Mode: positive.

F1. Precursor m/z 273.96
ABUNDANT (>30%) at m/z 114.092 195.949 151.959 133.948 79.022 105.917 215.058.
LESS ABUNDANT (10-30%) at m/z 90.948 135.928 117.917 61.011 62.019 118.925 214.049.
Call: Likely inorganic or metal-containing ion. RT 1.6 min.

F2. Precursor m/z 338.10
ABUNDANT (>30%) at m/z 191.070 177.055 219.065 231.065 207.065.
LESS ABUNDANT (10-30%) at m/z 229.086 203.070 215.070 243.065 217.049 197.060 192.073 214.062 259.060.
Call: Reads as calcium adduct ion (CaC10H22N2O8+). RT 1.6 min.

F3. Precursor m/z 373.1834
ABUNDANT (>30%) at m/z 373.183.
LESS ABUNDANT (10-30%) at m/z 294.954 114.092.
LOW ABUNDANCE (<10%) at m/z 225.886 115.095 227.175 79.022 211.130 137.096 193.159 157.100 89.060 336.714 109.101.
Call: Low-mass fragments fit 137.096 C9H13O+, 114.092 C6H12NO+, 109.101 C8H13+, 89.060 C4H9O2+. Formula: undetermined. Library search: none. RT 1.6 min.

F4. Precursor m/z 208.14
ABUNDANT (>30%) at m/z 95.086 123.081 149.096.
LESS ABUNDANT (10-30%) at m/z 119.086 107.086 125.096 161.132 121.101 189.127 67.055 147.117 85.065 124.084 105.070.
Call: Formula: undetermined. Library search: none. RT 1.7 min.

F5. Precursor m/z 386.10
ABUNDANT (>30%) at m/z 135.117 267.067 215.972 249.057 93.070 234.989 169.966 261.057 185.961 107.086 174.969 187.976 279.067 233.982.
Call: Low-mass fragments fit 135.117 C10H15+, 107.086 C8H11+, 93.070 C7H9+. Formula: undetermined. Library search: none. RT 1.7 min.

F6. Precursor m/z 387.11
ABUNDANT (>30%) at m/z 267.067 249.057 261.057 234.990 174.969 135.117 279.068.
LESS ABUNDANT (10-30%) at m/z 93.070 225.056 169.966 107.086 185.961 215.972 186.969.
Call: Low-mass fragments fit 135.117 C10H15+, 107.086 C8H11+, 93.070 C7H9+. Formula: undetermined. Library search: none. RT 1.7 min.

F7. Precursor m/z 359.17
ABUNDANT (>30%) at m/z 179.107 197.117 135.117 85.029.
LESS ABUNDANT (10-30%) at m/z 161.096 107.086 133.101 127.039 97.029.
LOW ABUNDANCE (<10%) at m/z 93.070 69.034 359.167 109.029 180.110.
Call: Low-mass fragments fit 135.117 C10H15+, 133.101 C10H13+, 127.039 C6H7O3+, 109.029 C6H5O2+, 107.086 C8H11+, 97.029 C5H5O2+, 93.070 C7H9+, 85.029 C4H5O2+. Formula: undetermined. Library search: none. RT 1.7 min.

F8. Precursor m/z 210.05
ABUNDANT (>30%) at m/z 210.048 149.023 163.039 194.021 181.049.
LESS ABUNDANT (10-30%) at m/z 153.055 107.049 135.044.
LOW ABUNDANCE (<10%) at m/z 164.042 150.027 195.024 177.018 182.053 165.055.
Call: Formula: undetermined. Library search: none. RT 1.7 min.

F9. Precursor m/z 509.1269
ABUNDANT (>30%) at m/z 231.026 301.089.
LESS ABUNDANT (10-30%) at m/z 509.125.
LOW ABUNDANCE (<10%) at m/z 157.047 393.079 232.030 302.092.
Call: Formula: undetermined. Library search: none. RT 1.7 min.

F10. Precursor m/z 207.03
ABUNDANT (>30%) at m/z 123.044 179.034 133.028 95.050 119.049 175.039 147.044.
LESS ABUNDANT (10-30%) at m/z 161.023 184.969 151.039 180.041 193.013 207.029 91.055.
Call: Formula: undetermined. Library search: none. RT 1.7 min.

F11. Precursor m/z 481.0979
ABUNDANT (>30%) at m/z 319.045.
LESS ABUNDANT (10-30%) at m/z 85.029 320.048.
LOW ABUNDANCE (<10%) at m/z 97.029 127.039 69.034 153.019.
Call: Low-mass fragments fit 85.029 C4H5O2+. Formula: undetermined. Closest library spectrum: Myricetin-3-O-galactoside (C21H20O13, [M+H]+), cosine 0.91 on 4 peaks; too weak to name it. RT 1.7 min.

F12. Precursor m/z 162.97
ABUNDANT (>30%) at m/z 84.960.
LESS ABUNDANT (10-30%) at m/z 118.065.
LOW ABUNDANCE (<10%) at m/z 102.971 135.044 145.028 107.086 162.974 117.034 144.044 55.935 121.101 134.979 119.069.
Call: Likely inorganic or metal-containing ion. This scan alone may not settle the call. RT 1.7 min.

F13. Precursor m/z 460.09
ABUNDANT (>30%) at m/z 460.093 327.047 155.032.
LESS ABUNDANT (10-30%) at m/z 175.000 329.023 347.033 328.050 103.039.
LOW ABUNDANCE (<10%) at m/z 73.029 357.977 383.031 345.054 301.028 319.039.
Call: Low-mass fragments fit 103.039 C4H7O3+, 73.029 C3H5O2+. Formula: undetermined. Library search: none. RT 1.8 min.

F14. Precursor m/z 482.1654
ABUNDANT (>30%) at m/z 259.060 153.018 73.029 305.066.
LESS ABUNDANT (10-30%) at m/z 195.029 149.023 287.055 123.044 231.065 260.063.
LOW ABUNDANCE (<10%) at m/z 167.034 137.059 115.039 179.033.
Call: Low-mass fragments fit 123.044 C7H7O2+, 115.039 C5H7O3+, 73.029 C3H5O2+. Formula: undetermined. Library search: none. RT 1.8 min.

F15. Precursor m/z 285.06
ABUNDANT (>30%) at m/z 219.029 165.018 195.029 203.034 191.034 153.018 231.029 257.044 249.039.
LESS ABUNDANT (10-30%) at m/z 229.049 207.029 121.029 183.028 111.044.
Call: Low-mass fragments fit 165.018 C8H5O4+, 111.044 C6H7O2+. Formula: undetermined. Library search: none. RT 1.8 min.

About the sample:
Sample origin: Euphorbiaceae
Mass spectrometer: Q-Exactive Plus
Preparation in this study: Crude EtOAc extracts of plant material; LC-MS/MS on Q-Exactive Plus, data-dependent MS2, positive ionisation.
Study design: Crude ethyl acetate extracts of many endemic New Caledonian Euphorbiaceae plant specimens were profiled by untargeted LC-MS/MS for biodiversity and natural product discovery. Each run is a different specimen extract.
Material: plant crude extract
Method: Q-Exactive Plus, ddMS2, positive mode
Setting: New Caledonia
Extract: ethyl acetate
Data set: New Caledonian Euphorbiaceae part2
